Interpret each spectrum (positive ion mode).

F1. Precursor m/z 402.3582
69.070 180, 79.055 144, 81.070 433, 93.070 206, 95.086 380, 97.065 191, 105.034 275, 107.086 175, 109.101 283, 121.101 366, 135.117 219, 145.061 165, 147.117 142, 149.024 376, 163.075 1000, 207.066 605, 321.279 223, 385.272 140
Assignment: Low-mass fragments fit 147.117 C11H15+, 145.061 C5H9N2O3+, 135.117 C10H15+, 121.101 C9H13+, 109.101 C8H13+, 107.086 C8H11+, 97.065 C6H9O+, 95.086 C7H11+, 93.070 C7H9+, 81.070 C6H9+, 79.055 C6H7+, 69.070 C5H9+. Formula: undetermined. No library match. Retention 291 s.

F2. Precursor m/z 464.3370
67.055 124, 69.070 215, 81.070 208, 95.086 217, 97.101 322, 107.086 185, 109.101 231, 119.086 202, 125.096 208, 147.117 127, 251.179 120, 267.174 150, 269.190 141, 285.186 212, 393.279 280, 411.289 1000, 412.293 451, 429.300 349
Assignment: Likely formula C27H42O5 ([M+NH4]+, ion C27H46NO5+). Retention 289 s.
Fragment ions: 67.055 C5H7+ | 69.070 C5H9+ | 81.070 C6H9+ | 95.086 C7H11+ | 97.101 C7H13+ | 107.086 C8H11+ | 109.101 C8H13+ | 119.086 C9H11+ | 125.096 C8H13O+ | 147.117 C11H15+ | 251.179 C19H23+ | 393.279 C27H37O2+ (H9NO3 lost) | 411.289 C27H39O3+ (2 H2O + NH3 lost) | 429.300 C27H41O4+ (H2O + NH3 lost)

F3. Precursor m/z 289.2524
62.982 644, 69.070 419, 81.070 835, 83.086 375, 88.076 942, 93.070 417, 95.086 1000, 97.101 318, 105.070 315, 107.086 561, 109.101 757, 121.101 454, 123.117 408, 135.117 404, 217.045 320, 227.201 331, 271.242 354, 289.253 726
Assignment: Precursor loses H2O to 271.242. Low-mass fragments fit 135.117 C10H15+, 123.117 C9H15+, 121.101 C9H13+, 109.101 C8H13+, 107.086 C8H11+, 105.070 C8H9+, 97.101 C7H13+, 95.086 C7H11+, 93.070 C7H9+, 88.076 C4H10NO+, 83.086 C6H11+, 81.070 C6H9+, 69.070 C5H9+. Formula: undetermined. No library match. Retention 267 s.

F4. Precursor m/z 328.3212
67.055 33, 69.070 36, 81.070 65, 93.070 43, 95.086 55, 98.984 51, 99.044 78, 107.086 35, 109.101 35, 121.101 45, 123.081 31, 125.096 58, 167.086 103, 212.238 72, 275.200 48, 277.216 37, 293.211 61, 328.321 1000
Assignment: Ion formula probably C20H42NO2+. Retention 267 s.
Fragment ions: 67.055 C5H7+ | 69.070 C5H9+ | 81.070 C6H9+ | 93.070 C7H9+ | 95.086 C7H11+ | 99.044 C5H7O2+ | 107.086 C8H11+ | 109.101 C8H13+ | 121.101 C9H13+ | 123.081 C8H11O+ | 125.096 C8H13O+ | 212.238 C14H30N+ (C6H12O2 lost) | 328.321 C20H42NO2+ (precursor)

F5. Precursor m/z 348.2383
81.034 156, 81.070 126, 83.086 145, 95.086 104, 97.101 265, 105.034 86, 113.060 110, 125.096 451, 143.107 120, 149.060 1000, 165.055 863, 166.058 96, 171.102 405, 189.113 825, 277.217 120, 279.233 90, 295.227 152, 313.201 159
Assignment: Likely formula C17H30O6 ([M+NH4]+, ion C17H34NO6+). Retention 265 s.
Fragment ions: 81.034 C5H5O+ | 81.070 C6H9+ | 83.086 C6H11+ | 95.086 C7H11+ | 97.101 C7H13+ | 105.034 C7H5O+ | 113.060 C6H9O2+ | 125.096 C8H13O+ | 143.107 C8H15O2+ | 149.060 C9H9O2+ (C8H25NO4 lost) | 165.055 C9H9O3+ (C8H25NO3 lost) | 171.102 C9H15O3+ (C8H19NO3 lost) | 189.113 C9H17O4+ (C8H17NO2 lost) | 313.201 C17H29O5+ (H2O + NH3 lost)

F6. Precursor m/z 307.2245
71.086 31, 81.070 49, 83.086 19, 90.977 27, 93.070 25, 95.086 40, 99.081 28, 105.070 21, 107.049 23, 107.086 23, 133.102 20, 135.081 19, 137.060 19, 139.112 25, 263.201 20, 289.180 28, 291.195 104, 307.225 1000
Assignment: Low-mass fragments fit 139.112 C9H15O+, 107.086 C8H11+, 107.049 C7H7O+, 105.070 C8H9+, 99.081 C6H11O+, 95.086 C7H11+, 93.070 C7H9+, 83.086 C6H11+, 81.070 C6H9+, 71.086 C5H11+. Formula: undetermined. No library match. Retention 288 s.

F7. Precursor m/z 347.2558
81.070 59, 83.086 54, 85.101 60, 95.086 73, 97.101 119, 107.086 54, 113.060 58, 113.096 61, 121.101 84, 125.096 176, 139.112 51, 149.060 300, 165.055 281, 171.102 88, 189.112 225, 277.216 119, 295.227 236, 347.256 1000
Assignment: Low-mass fragments fit 171.102 C9H15O3+, 139.112 C9H15O+, 125.096 C8H13O+, 121.101 C9H13+, 113.096 C7H13O+, 113.060 C6H9O2+, 107.086 C8H11+, 97.101 C7H13+, 95.086 C7H11+, 85.101 C6H13+, 83.086 C6H11+, 81.070 C6H9+. Ranked ion formulas (unconfirmed): C20H36NaO3+ (score 0.15, explains 89%). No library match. Retention 266 s.

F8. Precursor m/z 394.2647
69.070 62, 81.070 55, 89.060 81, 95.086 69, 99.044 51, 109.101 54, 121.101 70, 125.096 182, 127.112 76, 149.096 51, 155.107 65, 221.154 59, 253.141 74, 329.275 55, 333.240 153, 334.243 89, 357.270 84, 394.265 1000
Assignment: Precursor loses C2H4O2 to 334.243. Low-mass fragments fit 155.107 C9H15O2+, 149.096 C10H13O+, 127.112 C8H15O+, 125.096 C8H13O+, 121.101 C9H13+, 109.101 C8H13+, 99.044 C5H7O2+, 95.086 C7H11+, 89.060 C4H9O2+, 81.070 C6H9+, 69.070 C5H9+. Commonly read as 89.060 (polyethylene glycol unit), though other structures fit. Formula: undetermined. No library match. Retention 272 s.

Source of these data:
Sample origin: Homo sapiens
Instrument: Q Exactive
Study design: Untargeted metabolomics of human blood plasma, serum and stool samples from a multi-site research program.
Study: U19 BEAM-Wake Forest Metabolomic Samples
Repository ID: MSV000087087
